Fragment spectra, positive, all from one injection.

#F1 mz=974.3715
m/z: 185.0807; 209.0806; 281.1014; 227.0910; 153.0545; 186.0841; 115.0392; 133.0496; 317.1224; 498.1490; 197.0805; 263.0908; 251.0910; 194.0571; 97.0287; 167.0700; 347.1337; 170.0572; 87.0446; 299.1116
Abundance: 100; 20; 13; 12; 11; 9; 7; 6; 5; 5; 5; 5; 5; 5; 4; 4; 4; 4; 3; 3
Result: Ion formula probably C40H64NO26+. Retention 110 s.
Annotated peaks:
  97.0287 = C5H5O2+
  115.0392 = C5H7O3+
  133.0496 = C5H9O4+
  153.0545 = C8H9O3+
  167.0700 = C9H11O3+
  185.0807 = C9H13O4+
  197.0805 = C10H13O4+
  209.0806 = C11H13O4+
  227.0910 = C11H15O5+
  251.0910 = C13H15O5+
  263.0908 = C14H15O5+
  281.1014 = C14H17O6+
  317.1224 = C14H21O8+
  498.1490 = C36H20NO2+

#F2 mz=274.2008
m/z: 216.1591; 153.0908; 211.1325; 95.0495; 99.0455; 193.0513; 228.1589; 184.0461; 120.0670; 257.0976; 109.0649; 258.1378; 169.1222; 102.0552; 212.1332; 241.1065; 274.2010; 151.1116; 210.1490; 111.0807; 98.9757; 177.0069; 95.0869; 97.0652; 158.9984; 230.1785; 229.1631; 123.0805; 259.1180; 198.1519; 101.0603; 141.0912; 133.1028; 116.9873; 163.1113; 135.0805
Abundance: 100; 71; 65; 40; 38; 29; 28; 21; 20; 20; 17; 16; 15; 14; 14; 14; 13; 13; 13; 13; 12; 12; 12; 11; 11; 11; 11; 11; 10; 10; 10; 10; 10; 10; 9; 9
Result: Ion formula probably C14H28NO4+. A better scan would help confirm this. Retention 116 s.

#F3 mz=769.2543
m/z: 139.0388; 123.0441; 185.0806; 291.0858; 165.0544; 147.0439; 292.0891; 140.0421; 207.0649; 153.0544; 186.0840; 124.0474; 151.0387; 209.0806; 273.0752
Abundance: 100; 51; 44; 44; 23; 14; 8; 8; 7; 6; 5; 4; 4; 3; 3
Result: Ion formula probably C35H45O19+. Retention 106 s.
Annotated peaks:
  123.0441 = C7H7O2+
  139.0388 = C7H7O3+
  147.0439 = C9H7O2+
  153.0544 = C8H9O3+
  165.0544 = C9H9O3+
  185.0806 = C9H13O4+
  207.0649 = C11H11O4+
  291.0858 = C15H15O6+

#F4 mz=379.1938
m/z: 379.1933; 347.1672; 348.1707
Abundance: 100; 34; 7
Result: C15H32NaO9+; most likely C15H32O9 as [M+Na]+. No structure assigned. Class: Organooxygen compounds. Another ion of the same compound would help confirm this. Retention 115 s.
Annotated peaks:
  347.1672 = C14H28NaO8+ (loss of CH4O)
  379.1933 = C15H32NaO9+ (precursor)

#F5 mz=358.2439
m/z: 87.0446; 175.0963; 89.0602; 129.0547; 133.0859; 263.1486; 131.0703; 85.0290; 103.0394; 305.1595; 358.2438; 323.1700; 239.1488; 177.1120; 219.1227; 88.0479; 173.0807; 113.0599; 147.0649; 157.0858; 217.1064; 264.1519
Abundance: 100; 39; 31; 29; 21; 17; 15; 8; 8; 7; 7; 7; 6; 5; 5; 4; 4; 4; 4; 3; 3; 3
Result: Ion formula probably C15H36NO8+. Another ion of the same compound would help confirm this. Retention 101 s.
Annotated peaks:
  85.0290 = C4H5O2+
  87.0446 = C4H7O2+
  89.0602 = C4H9O2+
  103.0394 = C4H7O3+
  113.0599 = C6H9O2+
  129.0547 = C6H9O3+
  131.0703 = C6H11O3+
  173.0807 = C8H13O4+
  175.0963 = C8H15O4+
  177.1120 = C8H17O4+
  239.1488 = C10H23O6+
  263.1486 = C12H23O6+ (loss of C3H13NO2)
  358.2438 = C15H36NO8+ (precursor)

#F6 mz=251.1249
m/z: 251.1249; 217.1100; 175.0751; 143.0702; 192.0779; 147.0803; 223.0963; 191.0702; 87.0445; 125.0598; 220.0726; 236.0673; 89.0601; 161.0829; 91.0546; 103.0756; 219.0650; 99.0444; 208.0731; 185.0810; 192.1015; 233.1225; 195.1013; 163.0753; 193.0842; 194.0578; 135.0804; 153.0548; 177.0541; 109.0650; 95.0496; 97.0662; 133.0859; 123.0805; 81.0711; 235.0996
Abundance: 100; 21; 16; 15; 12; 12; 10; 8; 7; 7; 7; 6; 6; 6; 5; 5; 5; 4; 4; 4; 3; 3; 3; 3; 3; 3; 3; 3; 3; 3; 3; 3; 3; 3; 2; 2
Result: Ion formula probably C12H20NaO4+. A better scan would help confirm this. Retention 110 s.

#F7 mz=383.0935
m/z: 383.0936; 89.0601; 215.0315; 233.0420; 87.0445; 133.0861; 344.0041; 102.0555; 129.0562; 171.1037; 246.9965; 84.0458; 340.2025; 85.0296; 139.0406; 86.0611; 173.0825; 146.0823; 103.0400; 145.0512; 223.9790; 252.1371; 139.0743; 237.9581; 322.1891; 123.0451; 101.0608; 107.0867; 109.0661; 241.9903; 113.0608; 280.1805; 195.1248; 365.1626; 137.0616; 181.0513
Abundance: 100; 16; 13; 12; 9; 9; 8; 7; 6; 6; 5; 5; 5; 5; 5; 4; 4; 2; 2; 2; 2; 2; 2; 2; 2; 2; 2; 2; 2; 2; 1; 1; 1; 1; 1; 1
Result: By mass alone: 102.0555 C4H8NO2+, 89.0601 C4H9O2+, 87.0445 C4H7O2+. No confident formula. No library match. Retention 99 s.

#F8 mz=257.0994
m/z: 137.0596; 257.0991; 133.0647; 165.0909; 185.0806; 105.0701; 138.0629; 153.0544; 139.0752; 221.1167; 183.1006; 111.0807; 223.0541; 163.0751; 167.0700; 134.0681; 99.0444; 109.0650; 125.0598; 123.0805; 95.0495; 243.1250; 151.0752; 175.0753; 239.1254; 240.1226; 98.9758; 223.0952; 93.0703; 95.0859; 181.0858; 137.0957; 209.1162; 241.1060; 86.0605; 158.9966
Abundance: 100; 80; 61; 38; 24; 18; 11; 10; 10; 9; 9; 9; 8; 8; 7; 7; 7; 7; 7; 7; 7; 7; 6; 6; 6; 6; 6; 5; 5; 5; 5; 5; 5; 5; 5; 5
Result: By mass alone: 111.0807 C7H11O+, 105.0701 C8H9+, 99.0444 C5H7O2+, 95.0859 C7H11+, 95.0495 C6H7O+, 93.0703 C7H9+. Formula candidates: C10H18NaO6+, score 0.15. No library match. Retention 110 s.

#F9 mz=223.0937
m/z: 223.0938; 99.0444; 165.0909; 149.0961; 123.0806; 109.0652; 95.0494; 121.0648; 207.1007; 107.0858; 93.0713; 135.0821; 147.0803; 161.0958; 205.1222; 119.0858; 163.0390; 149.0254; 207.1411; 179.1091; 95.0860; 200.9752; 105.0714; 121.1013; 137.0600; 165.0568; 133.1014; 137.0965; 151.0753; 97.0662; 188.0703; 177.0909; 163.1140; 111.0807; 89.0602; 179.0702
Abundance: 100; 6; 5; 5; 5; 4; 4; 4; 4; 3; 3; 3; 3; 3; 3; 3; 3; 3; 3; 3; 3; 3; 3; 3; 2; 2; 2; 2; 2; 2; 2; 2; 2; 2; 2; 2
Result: Ion formula probably C10H16NaO4+. Retention 97 s.
Annotated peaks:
  89.0602 = C4H9O2+
  95.0494 = C6H7O+
  95.0860 = C7H11+
  99.0444 = C5H7O2+
  107.0858 = C8H11+
  109.0652 = C7H9O+
  111.0807 = C7H11O+
  119.0858 = C9H11+
  121.0648 = C8H9O+
  121.1013 = C9H13+
  123.0806 = C8H11O+
  137.0600 = C8H9O2+ (loss of C2H7NaO2)
  137.0965 = C9H13O+ (loss of CH3NaO3)
  147.0803 = C10H11O+ (loss of H5NaO3)
  149.0961 = C10H13O+ (loss of H3NaO3)
  151.0753 = C9H11O2+ (loss of CH5NaO2)
  165.0909 = C10H13O2+ (loss of H3NaO2)
  223.0938 = C10H16NaO4+ (precursor)

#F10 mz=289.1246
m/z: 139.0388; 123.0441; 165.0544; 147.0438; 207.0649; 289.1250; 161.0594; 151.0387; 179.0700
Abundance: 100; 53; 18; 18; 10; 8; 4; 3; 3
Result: Formula candidates: C11H22NaO7+, score 0.19. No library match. Retention 102 s.

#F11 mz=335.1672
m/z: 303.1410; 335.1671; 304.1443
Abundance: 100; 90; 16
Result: Ion formula probably C13H28NaO8+. Another ion of the same compound would help confirm this. Retention 107 s.
Annotated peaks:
  303.1410 = C12H24NaO7+ (loss of CH4O)
  335.1671 = C13H28NaO8+ (precursor)

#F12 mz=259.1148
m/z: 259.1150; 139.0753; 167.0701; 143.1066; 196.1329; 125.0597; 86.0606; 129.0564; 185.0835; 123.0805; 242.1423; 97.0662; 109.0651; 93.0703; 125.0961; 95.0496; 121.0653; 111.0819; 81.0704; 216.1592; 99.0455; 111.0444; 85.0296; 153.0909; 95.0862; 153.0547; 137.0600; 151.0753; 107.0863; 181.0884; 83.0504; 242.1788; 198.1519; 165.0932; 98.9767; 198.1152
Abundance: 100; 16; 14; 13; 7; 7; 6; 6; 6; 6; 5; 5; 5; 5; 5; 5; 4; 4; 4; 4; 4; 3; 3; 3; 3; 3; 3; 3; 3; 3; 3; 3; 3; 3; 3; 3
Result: By mass alone: 123.0805 C8H11O+, 121.0653 C8H9O+, 109.0651 C7H9O+, 107.0863 C8H11+, 95.0862 C7H11+, 95.0496 C6H7O+, 93.0703 C7H9+, 81.0704 C6H9+. No confident formula. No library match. Retention 101 s.

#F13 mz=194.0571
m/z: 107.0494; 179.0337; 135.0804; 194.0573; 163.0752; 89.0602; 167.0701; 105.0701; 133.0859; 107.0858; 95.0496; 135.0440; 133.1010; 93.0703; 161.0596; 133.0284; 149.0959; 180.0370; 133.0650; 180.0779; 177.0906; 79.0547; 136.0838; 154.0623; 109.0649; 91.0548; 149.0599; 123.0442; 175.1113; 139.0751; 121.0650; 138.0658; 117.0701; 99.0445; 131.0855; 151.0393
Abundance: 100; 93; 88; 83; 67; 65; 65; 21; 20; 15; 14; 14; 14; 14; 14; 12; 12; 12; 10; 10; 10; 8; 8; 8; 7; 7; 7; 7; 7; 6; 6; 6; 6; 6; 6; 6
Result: By mass alone: 138.0658 C6H8N3O+, 123.0442 C7H7O2+, 121.0650 C8H9O+, 117.0701 C9H9+, 99.0445 C5H7O2+, 95.0496 C6H7O+, 91.0548 C7H7+, 89.0602 C4H9O2+, 79.0547 C6H7+. No confident formula. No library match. Retention 111 s.

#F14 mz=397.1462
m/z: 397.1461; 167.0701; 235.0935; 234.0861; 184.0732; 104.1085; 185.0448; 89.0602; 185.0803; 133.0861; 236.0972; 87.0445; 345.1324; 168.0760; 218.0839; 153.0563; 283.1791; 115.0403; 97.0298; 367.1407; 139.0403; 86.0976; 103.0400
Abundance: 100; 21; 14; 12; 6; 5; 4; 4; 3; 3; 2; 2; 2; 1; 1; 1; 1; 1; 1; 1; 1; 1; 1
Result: C17H26NaO9+; most likely C17H26O9 as [M+Na]+. No structure assigned. Retention 109 s.
Annotated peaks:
  87.0445 = C4H7O2+
  89.0602 = C4H9O2+
  103.0400 = C4H7O3+
  167.0701 = C9H11O3+
  184.0732 = C9H12O4+•
  185.0448 = C8H9O5+
  185.0803 = C9H13O4+
  234.0861 = C11H15NaO4+•
  235.0935 = C11H16NaO4+
  397.1461 = C17H26NaO9+ (precursor)
Candidates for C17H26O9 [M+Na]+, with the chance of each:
  Dihydrosyringin, COc1cc(CCCO)cc(OC)c1OC1OC(CO)C(O)C(O)C1O (25%)
  something else (75%)

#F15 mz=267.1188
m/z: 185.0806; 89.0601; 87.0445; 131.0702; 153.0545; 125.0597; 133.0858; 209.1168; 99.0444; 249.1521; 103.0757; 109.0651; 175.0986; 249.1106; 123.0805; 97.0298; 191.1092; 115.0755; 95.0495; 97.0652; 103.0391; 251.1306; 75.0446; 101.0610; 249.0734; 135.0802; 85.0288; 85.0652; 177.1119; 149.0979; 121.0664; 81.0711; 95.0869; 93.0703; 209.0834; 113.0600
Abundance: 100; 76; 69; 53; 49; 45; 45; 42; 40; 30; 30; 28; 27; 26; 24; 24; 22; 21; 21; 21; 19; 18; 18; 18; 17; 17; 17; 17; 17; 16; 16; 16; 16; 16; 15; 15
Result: By mass alone: 115.0755 C6H11O2+, 113.0600 C6H9O2+, 109.0651 C7H9O+, 103.0757 C5H11O2+, 103.0391 C4H7O3+, 99.0444 C5H7O2+, 97.0652 C6H9O+, 95.0495 C6H7O+, 93.0703 C7H9+, 89.0601 C4H9O2+, 87.0445 C4H7O2+, 85.0652 C5H9O+, 85.0288 C4H5O2+, 75.0446 C3H7O2+. Formula candidates: C9H19N2O7+, score 0.46. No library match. Retention 113 s.

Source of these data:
Source given for the study: environmental samples
Mass spectrometer: Q Exactive
Sample: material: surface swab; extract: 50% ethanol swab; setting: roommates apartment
Data set: MS Human Habitat Group 4
Keywords: Room, floor, furniture, environment
